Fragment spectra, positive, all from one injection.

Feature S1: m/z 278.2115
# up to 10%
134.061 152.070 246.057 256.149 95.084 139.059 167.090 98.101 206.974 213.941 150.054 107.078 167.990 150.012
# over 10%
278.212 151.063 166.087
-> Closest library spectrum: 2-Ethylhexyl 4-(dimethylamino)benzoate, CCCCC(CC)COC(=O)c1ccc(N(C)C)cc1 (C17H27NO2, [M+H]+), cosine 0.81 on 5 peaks; too weak to name it. Candidate ion formulas, none certain: C17H28NO2+ (40% of fragment height). Top candidate: [M+H]+ of C17H27NO2. If C17H28NO2+: assigned ions: 166.087 C9H12NO2+, 134.061 C8H8NO+. Eluted at 10.0 min.

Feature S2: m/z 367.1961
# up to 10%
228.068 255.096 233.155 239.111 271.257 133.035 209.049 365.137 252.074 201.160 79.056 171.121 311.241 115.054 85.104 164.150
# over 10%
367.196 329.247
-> Low-mass fragments fit 115.054 C9H7+. Eluted at 10.1 min.

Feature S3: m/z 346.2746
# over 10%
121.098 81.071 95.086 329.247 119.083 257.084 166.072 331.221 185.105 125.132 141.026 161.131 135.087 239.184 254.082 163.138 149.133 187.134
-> Tentative composition C22H36NO2+. Some main peaks are unassigned, so the spectrum may be mixed. Eluted at 10.1 min.

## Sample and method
Sample origin: Mus musculus
Mass spectrometer: Bruker impact HD (Q-TOF)
Preparation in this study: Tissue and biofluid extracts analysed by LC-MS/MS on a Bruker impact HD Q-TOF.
Time: embryonic day 17.5
Treatment: saline (vehicle control)
Material: colon
Dataset: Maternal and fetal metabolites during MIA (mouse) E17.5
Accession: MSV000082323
